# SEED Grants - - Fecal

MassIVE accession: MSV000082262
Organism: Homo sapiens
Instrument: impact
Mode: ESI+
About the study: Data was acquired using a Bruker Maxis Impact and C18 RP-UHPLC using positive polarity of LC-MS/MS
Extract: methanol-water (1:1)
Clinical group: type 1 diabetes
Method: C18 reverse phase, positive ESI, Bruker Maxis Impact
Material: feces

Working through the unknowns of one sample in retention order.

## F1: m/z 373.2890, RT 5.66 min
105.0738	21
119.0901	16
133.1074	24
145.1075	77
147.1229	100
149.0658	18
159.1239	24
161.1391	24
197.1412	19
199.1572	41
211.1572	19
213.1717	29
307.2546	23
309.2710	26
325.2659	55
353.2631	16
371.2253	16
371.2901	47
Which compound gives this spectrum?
Neutral losses: CH2O2 + H2O to 309.2710. Low-mass fragments fit 161.1391 C6H17N4O+.

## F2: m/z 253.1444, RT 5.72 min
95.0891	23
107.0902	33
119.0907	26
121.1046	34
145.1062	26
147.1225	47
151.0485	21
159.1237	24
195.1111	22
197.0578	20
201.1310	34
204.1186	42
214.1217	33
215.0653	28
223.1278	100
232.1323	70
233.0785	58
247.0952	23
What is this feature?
Best ion formula, uncertain: C12H22NaO4+. This spectrum alone may not be enough to confirm it. Some main peaks are unassigned, so the spectrum may be mixed.

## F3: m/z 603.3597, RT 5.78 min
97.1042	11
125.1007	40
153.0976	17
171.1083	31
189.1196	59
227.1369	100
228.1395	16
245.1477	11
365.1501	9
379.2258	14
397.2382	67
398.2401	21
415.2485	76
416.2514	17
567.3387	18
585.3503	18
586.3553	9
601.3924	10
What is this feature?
Neutral losses: H2O to 585.3503, 2 H2O to 567.3387.

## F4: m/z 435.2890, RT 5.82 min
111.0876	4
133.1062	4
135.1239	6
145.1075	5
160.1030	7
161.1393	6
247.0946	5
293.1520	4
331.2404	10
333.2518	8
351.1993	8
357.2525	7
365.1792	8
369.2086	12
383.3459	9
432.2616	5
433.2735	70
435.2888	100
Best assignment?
Low-mass fragments fit 161.1393 C6H17N4O+.

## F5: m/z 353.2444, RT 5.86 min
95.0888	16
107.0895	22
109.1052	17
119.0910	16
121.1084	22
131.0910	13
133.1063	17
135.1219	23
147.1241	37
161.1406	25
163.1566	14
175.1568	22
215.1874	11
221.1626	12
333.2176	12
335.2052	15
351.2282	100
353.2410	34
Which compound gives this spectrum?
Low-mass fragments fit 163.1566 C6H19N4O+, 161.1406 C6H17N4O+, 147.1241 C5H15N4O+.

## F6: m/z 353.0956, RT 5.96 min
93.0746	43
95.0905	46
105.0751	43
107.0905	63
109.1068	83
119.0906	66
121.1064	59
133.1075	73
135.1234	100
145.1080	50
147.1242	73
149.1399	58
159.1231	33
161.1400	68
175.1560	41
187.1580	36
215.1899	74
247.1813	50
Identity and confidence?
Low-mass fragments fit 161.1400 C6H17N4O+, 149.1399 C5H17N4O+, 147.1242 C5H15N4O+.

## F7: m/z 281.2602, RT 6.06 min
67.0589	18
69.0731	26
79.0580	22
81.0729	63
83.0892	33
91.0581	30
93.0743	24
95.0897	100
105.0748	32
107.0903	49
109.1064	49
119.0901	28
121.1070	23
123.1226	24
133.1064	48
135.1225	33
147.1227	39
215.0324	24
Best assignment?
Unknown.

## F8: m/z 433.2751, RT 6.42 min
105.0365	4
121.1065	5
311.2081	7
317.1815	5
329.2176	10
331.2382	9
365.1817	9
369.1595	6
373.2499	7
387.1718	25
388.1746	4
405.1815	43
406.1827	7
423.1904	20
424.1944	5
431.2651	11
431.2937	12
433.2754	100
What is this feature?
Unknown.

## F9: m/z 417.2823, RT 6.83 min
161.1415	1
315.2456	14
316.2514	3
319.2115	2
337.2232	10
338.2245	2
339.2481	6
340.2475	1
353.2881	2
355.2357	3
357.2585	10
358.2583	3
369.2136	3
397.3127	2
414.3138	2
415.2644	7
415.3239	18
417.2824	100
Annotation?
Neutral losses: C2H4O2 to 357.2585. Low-mass fragments fit 161.1415 C6H17N4O+.

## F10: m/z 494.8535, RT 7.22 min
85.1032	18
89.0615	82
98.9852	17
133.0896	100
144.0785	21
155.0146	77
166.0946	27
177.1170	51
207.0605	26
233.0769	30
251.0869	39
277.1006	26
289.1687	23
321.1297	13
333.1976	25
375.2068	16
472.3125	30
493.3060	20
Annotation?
Low-mass fragments fit 89.0615 C4H9O2+, 85.1032 C6H13+. Often a marker: 89.0615 (polyethylene glycol unit); isomers are possible.

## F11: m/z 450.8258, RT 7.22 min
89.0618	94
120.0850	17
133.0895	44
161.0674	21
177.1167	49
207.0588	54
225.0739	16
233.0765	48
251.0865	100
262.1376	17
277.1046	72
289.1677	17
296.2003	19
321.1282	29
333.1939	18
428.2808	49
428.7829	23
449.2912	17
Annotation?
Low-mass fragments fit 89.0618 C4H9O2+. Often a marker: 89.0618 (polyethylene glycol unit); isomers are possible.

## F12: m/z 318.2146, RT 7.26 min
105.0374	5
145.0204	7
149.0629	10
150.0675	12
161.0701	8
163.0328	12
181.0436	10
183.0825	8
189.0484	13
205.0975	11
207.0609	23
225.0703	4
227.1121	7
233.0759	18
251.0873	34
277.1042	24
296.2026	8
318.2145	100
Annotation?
Unknown.

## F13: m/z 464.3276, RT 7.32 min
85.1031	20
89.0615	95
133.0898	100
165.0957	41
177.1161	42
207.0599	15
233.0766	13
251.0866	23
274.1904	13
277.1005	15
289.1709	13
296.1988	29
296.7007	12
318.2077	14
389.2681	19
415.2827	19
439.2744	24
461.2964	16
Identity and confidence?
Low-mass fragments fit 89.0615 C4H9O2+, 85.1031 C6H13+. Often a marker: 89.0615 (polyethylene glycol unit); isomers are possible.

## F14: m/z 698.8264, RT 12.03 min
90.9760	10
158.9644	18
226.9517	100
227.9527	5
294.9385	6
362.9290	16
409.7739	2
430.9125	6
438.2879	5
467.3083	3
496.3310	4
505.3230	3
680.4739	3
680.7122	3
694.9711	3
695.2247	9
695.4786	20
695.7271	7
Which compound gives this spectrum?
Likely inorganic or metal-containing ion. Estimated probability 0.80.
